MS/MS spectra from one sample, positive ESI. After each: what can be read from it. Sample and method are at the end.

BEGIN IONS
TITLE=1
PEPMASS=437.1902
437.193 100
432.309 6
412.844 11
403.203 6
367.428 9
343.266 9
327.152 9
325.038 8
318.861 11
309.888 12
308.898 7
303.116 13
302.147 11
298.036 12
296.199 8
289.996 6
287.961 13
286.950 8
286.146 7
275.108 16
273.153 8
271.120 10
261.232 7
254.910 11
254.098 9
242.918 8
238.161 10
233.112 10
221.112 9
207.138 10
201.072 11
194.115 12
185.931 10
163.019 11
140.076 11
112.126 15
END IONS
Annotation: Best ion formula, uncertain: C24H30NaO6+. A better scan would help confirm this. Retention 6.2 min.

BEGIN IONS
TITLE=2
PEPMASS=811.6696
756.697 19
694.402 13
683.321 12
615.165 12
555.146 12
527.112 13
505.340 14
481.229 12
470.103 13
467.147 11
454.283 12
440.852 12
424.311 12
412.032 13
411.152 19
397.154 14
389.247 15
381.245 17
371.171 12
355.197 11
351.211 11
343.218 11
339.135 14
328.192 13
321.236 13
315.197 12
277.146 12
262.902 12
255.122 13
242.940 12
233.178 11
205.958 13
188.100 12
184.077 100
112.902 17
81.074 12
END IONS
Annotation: Best ion formula, uncertain: C47H92N2O6P+. A better scan would help confirm this. Retention 8.4 min.

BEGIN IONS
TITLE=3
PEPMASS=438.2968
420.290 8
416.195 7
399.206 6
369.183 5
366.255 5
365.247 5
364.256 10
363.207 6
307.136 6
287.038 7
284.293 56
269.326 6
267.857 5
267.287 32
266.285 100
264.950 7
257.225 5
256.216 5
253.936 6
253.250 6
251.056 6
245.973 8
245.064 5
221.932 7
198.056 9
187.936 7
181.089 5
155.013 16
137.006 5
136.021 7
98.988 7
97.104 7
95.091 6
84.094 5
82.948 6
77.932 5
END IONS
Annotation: Likely the lipid LPE O-16:1 (C21H44NO6P, [M+H]+). Retention 7.0 min.

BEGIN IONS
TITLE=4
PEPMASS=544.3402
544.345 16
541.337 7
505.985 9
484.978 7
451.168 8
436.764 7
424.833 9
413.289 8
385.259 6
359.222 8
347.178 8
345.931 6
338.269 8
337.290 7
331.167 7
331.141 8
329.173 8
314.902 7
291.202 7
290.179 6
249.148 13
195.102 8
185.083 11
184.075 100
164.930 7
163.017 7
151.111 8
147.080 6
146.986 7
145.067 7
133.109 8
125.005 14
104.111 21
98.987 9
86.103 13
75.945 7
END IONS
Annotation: Tentatively the lipid LPC 20:4 (C28H50NO7P, [M+H]+). Retention 6.7 min.
Fragment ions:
147.080: C10H11O+
151.111: C10H15O+
184.075: C12H10NO+
185.083: C12H11NO+•
195.102: C11H15O3+
249.148: C15H21O3+
329.173: C13H30O7P+
331.167: C16H28O5P+
337.290: C25H37+
338.269: C20H36NO3+
544.345: C28H51NO7P+ precursor

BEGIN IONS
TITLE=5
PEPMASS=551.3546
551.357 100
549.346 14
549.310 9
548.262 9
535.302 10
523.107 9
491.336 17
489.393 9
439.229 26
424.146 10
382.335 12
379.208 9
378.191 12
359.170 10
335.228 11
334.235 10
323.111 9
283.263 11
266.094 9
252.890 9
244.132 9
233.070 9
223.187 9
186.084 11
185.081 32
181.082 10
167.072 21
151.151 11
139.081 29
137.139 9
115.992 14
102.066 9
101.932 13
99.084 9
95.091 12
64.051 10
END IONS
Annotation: Ion formula C29H52NaO8+; adduct and structure open. A better scan would help confirm this. Retention 9.6 min.

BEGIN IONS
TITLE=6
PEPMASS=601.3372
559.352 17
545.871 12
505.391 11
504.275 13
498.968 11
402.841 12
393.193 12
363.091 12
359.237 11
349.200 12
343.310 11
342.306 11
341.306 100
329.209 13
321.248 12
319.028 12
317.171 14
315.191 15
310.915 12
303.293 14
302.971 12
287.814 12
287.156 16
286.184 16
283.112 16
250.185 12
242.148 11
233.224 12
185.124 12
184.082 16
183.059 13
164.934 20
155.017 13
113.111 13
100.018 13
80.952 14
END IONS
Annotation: Best ion formula, uncertain: C27H54O12P+. A better scan would help confirm this. Retention 7.3 min.

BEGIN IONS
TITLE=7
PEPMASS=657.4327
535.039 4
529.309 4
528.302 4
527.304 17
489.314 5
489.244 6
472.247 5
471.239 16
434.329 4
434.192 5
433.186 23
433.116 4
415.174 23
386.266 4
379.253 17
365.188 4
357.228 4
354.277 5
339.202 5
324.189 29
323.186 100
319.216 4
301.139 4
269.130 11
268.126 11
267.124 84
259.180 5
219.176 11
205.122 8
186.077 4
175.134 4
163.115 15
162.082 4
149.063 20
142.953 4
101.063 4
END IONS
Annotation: [M+H]+ of C39H60O8; best candidate, uncertain: CC(C)(C)c1cc(CCC(=O)OCC(CO)(CO)COC(=O)CCc2cc(C(C)(C)C)c(O)c(C(C)(C)C)c2)cc(C(C)(C)C)c1O. Retention 8.6 min.
Fragment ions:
205.122: C13H17O2+
267.124: C14H19O5+
323.186: C18H27O5+
339.202: C15H31O8+
357.228: C19H33O6+
415.174: C23H27O7+
433.186: C23H29O8+
471.239: C27H35O7+ (loss of C12H26O)
Possible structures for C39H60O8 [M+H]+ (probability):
62% CC(C)(C)c1cc(CCC(=O)OCC(CO)(CO)COC(=O)CCc2cc(C(C)(C)C)c(O)c(C(C)(C)C)c2)cc(C(C)(C)C)c1O
7% CC(C)(C)c1cc(CCC(=O)OCC(C)(COC(=O)CCc2cc(C(C)(C)C)c(O)c(C(C)(C)C)c2)C(O)O)cc(C(C)(C)C)c1O
31% other

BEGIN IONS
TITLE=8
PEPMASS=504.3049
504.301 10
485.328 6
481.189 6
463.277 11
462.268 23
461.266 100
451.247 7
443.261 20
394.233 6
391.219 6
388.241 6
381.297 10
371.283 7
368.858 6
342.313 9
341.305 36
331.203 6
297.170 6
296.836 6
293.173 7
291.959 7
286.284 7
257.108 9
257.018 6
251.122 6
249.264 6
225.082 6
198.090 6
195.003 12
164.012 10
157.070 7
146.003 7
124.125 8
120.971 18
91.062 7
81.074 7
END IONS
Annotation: Likely the lipid LPE 18:0 (C23H48NO7P, [M+Na]+). Retention 7.4 min.
Fragment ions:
195.003: C3H9NaO6P+
341.305: C21H41O3+ (loss of C2H7NNaO4P)
381.297: C21H42NaO4+ (loss of C2H6NO3P)
461.266: C21H43NaO7P+ (loss of C2H5N)
463.277: C21H45NaO7P+ (loss of C2H3N)
504.301: C23H48NNaO7P+ precursor

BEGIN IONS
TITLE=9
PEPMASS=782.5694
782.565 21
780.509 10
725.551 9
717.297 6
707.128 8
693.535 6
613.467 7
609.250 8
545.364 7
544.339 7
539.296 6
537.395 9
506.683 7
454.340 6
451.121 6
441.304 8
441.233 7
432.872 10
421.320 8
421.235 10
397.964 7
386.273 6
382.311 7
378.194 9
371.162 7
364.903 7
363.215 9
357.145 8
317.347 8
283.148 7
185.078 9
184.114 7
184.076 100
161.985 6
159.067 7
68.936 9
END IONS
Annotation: Ion C44H81NO8P+, likely [M+H]+ of C44H80NO8P; structure open. Retention 9.3 min.
Fragment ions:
184.076: C12H10NO+
283.148: C22H19+
357.145: C17H26O6P+
363.215: C21H31O5+
382.311: C26H40NO+
421.235: C20H38O7P+
544.339: C28H51NO7P+
725.551: C42H78O7P+ (loss of C2H3NO)
782.565: C44H81NO8P+ precursor

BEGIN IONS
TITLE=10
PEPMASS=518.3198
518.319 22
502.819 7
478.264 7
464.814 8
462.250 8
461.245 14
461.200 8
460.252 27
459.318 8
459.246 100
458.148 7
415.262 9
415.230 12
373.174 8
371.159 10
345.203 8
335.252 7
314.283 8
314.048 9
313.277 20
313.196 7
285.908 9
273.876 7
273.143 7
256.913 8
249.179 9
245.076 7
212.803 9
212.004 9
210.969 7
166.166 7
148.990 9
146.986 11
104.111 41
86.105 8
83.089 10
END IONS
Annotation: Likely the lipid LPC 16:0 (C24H50NO7P, [M+Na]+). Retention 6.8 min.
Fragment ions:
313.277: C22H35N+•
345.203: C14H34O7P+ (loss of C10H16NNa)
373.174: C16H31NaO6P+ (loss of C8H19NO)
415.262: C22H40O5P+ (loss of C2H10NNaO2)
459.246: C21H41NaO7P+ (loss of C3H9N)
518.319: C24H50NNaO7P+ precursor

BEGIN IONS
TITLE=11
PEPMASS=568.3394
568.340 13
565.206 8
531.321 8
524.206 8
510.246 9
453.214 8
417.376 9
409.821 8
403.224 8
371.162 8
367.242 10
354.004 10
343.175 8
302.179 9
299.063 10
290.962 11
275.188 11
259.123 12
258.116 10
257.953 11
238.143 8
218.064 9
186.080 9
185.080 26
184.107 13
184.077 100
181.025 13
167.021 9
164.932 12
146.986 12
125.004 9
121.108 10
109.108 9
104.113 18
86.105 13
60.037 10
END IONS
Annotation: Ion formula C30H51NO7P+; adduct and structure open. Retention 6.7 min.

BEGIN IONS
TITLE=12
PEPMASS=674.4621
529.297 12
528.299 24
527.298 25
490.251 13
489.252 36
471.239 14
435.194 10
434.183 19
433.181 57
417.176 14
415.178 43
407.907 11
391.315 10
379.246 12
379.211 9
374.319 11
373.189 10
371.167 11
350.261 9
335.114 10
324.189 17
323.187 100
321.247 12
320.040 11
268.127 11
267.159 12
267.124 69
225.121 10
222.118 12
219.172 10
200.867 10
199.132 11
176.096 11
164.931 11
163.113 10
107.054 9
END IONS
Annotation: Best ion formula, uncertain: C39H64NO8+. A better scan would help confirm this. Retention 8.7 min.

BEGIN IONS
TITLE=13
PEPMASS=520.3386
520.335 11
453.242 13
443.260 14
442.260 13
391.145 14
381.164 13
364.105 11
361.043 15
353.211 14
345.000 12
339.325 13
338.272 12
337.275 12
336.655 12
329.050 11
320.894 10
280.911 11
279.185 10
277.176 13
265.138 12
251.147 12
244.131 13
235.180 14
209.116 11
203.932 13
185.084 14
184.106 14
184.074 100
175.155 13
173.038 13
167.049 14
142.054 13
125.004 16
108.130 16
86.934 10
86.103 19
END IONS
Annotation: Ion C26H51NO7P+, likely [M+H]+ of C26H50NO7P; structure open. Retention 6.5 min.

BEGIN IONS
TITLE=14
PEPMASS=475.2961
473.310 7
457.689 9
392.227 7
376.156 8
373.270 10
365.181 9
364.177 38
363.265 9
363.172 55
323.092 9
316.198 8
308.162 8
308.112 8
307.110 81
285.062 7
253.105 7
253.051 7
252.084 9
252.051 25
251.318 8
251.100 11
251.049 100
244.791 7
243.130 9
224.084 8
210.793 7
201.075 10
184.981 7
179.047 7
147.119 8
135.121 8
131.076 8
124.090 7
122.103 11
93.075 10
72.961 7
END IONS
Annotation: Ion C28H44O4P+, likely [M+H]+ of C28H43O4P; structure open. Retention 8.7 min.

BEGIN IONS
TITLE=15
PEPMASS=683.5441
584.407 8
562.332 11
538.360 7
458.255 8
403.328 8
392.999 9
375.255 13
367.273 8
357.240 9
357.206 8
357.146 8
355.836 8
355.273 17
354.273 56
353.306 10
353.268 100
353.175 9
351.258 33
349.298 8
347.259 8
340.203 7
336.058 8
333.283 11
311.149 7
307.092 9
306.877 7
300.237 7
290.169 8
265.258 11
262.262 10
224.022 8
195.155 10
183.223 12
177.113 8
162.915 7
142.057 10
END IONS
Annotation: Best ion formula, uncertain: C38H76NaO8+. A better scan would help confirm this. Retention 8.6 min.
Fragment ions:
347.259: C22H35O3+
353.306: C22H41O3+

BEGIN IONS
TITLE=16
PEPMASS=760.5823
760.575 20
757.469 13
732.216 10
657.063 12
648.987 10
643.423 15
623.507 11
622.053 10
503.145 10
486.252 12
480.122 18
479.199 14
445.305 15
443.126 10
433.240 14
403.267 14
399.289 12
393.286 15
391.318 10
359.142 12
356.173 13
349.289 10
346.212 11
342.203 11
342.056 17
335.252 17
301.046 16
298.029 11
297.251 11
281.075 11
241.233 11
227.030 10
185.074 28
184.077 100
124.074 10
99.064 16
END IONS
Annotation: Likely the lipid PC 34:1 (C42H82NO8P, [M+H]+). Retention 8.4 min.

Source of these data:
Organism or sample type: Mus musculus
Instrument: maXis
Method: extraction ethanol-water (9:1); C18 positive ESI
Genotype: specific pathogen free
Extract: ethanol-water (9:1)
Sex: female
Health: healthy
Title: 3D Germ Free and Specific Pathogen Free Mice
Tags: mouse
MassIVE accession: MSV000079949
